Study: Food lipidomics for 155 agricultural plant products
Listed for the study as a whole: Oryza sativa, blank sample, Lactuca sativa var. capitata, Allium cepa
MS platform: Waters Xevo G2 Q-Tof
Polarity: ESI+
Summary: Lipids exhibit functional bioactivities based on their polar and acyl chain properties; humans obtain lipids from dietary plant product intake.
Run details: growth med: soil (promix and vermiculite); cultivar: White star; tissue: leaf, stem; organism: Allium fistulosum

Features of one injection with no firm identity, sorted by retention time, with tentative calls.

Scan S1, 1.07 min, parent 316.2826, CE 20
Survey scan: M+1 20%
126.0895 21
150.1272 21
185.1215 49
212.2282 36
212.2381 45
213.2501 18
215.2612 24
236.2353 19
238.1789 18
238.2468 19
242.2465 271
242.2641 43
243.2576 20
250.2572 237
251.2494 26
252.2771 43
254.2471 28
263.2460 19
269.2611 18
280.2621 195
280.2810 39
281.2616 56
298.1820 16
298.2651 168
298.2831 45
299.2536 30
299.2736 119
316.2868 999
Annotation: Losses from the precursor: 2 H2O to 280.2621.

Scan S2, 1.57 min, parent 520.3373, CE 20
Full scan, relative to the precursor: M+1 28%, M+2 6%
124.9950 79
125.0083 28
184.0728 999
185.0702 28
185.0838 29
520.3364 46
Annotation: Probably LPC 18:2, C26H50NO7P, as [M+H]+.
Assigned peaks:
  m/z 520.3364 precursor
  m/z 184.0728 C5H15NO4P+

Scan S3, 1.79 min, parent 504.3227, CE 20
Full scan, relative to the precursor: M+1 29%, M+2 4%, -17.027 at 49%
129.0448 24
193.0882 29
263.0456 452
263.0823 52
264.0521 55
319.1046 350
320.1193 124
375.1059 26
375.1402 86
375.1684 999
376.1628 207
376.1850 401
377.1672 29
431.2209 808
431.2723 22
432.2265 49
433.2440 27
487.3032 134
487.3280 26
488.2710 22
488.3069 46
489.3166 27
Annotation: Tentative composition C29H47NO4P+. A better scan would help confirm this.

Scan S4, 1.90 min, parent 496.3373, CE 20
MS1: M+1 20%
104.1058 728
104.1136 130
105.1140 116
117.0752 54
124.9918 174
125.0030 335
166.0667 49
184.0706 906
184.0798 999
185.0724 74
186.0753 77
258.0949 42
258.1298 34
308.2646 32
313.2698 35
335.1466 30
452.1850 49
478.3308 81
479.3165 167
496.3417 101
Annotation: Ion formula C24H51NO7P+; adduct and structure open. A better scan would help confirm this.

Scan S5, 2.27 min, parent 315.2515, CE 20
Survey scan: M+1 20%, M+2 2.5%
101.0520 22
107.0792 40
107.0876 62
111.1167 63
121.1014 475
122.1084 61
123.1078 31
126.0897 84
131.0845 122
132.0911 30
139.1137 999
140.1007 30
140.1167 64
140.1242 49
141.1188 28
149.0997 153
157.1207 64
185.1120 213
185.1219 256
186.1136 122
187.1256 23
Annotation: Ion formula C18H35O4+; adduct and structure open. A better scan would help confirm this. Much of the strong signal is not assigned to this ion.

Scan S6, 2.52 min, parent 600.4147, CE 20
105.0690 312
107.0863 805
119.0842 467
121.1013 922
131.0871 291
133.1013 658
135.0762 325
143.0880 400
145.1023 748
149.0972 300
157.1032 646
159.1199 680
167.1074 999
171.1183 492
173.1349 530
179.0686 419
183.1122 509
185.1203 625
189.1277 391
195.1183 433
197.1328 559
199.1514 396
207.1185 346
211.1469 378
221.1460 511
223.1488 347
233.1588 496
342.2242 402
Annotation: By mass alone: 133.1013 C10H13+.

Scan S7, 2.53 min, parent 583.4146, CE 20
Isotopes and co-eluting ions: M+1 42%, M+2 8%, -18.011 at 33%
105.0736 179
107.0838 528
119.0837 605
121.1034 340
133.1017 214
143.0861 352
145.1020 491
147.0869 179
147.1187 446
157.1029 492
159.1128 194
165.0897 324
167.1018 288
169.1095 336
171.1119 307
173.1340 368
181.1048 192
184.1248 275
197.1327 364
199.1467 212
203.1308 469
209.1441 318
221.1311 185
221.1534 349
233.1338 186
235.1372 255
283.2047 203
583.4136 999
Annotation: Tentative composition C40H55O3+. A better scan would help confirm this. Much of the strong signal is not assigned to this ion.

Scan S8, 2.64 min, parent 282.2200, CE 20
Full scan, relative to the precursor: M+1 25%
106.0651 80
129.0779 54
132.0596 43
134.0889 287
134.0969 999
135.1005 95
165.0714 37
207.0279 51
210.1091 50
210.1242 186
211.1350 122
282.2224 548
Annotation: Likely formula C20H27N ([M+H]+, ion C20H28N+). Class: Benzene and substituted derivatives. A better scan would help confirm this.
Assigned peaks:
  m/z 282.2224 precursor
  m/z 211.1350 C15H17N+•
  m/z 134.0969 C9H12N+
  m/z 106.0651 C7H8N+
Chance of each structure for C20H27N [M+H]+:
  N-phenyl-4-(2,4,4-trimethylpentan-2-yl)aniline, CC(C)(C)CC(C)(C)c1ccc(Nc2ccccc2)cc1 (0.29)
  DBDPA, CC(C)(C)c1ccc(Nc2ccc(C(C)(C)C)cc2)cc1 (0.03)
  none of these (0.68)

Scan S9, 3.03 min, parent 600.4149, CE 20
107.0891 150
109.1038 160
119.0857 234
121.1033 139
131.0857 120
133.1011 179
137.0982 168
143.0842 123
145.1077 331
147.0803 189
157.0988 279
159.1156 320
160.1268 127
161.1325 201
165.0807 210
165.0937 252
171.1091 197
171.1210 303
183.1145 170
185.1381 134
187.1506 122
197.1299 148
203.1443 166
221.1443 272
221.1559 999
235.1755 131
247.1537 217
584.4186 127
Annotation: By mass alone: 161.1325 C12H17+, 133.1011 C10H13+, 131.0857 C10H11+, 119.0857 C9H11+.

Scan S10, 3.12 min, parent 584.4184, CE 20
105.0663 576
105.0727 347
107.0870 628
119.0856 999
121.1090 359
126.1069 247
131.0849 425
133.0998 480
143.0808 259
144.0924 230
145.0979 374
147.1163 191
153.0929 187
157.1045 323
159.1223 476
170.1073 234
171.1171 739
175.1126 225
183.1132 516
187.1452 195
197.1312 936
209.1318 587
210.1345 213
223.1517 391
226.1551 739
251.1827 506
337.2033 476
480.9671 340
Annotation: By mass alone: 171.1171 C13H15+, 147.1163 C11H15+, 119.0856 C9H11+, 105.0663 C3H9N2O2+.

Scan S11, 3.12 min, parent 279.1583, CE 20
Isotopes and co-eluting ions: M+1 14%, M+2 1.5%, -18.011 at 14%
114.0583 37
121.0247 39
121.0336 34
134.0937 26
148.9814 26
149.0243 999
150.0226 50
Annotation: Likely formula C16H22O4 ([M+H]+, ion C16H23O4+). Class: Benzene and substituted derivatives. A better scan would help confirm this.
Assigned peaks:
  m/z 149.0243 C8H5O3+
Chance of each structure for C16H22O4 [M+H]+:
  Dibutyl phthalate, CCCCOC(=O)c1ccccc1C(=O)OCCCC (0.30)
  Diisobutyl phthalate, CC(C)COC(=O)c1ccccc1C(=O)OCC(C)C (0.04)
  Octyl hydrogen phthalate, CCCCCCCCOC(=O)c1ccccc1C(=O)O (0.03)
  none of these (0.63)

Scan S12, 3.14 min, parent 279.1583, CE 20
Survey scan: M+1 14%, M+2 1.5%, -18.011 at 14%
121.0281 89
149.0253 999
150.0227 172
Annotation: Likely formula C16H22O4 ([M+H]+, ion C16H23O4+). Much of the strong signal is not assigned to this ion.

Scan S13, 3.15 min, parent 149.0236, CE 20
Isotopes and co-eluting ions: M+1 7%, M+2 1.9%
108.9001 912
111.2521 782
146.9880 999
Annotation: Ion formula C8H5O3+; adduct and structure open. May be an in-source fragment. Much of the strong signal is not assigned to this ion.

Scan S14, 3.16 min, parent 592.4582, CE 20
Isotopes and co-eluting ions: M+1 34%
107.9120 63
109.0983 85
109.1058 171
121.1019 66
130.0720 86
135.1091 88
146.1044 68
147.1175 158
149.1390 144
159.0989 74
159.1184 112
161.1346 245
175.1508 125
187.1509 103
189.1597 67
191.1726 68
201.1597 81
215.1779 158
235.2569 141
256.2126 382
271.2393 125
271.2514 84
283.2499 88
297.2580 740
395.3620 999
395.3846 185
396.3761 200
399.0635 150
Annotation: Ion formula C35H62NO6+; adduct and structure open. A better scan would help confirm this.

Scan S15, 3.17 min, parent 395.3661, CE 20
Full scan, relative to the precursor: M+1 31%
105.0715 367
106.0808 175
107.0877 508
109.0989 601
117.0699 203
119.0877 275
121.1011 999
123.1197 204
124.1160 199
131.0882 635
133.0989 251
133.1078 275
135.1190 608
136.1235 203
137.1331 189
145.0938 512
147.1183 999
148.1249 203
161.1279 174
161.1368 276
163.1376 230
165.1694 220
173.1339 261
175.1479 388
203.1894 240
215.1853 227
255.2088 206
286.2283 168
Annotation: Ion formula C29H47+; adduct and structure open. May be an in-source fragment. Much of the strong signal is not assigned to this ion.

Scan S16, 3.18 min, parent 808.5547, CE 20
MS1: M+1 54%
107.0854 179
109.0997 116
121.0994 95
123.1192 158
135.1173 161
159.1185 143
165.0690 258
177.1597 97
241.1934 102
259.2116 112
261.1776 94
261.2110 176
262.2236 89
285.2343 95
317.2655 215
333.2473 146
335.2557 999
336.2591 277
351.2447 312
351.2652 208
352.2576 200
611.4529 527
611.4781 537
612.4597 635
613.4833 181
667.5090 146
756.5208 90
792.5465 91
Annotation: By mass alone: 135.1173 C10H15+, 107.0854 C8H11+.

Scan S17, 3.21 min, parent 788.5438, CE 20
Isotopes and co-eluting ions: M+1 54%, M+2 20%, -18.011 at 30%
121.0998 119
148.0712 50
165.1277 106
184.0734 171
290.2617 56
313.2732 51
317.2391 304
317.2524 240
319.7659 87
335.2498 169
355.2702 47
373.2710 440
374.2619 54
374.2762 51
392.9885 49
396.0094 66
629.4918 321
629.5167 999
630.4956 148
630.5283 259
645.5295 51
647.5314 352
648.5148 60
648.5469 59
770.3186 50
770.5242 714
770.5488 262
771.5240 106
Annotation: Ion formula C42H79NO10P+; adduct and structure open. A better scan would help confirm this.

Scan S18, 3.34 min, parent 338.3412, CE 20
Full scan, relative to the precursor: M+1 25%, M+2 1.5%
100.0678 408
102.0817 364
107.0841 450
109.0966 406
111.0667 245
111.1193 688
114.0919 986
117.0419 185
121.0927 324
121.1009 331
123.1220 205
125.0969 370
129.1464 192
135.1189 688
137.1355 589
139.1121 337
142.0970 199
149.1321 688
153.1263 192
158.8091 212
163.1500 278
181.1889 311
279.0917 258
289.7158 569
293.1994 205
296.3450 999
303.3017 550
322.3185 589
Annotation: Ion formula C22H44NO+; adduct and structure open. Much of the strong signal is not assigned to this ion.

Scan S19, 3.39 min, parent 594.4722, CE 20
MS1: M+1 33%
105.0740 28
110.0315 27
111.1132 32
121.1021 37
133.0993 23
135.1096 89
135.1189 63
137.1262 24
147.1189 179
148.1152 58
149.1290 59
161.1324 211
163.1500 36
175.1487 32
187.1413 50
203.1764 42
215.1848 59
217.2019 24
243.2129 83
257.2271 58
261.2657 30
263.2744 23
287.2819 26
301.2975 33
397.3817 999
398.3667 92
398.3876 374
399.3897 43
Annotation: Likely formula C35H60O6 ([M+NH4]+, ion C35H64NO6+). Class: Steroids and steroid derivatives. A better scan would help confirm this.
Assigned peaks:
  m/z 397.3817 C29H49+
  m/z 257.2271 C19H29+
  m/z 161.1324 C12H17+
Chance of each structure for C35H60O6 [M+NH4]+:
  Daucosterol, CCC(CCC(C)C1CCC2C3CC=C4CC(OC5OC(CO)C(O)C(O)C5O)CCC4(C)C3CCC12C)C(C)C (0.32)
  CCC(CCC(C)C1CCC2C3CC=C4CC(OC5OC(O)C(O)C(O)C5CO)CCC4(C)C3CCC12C)C(C)C (0.05)
  CCC(CCC(C)C1CCC2C3CC=C4CC(OC5C(O)C(O)OC(CO)C5O)CCC4(C)C3CCC12C)C(C)C (0.03)
  none of these (0.60)
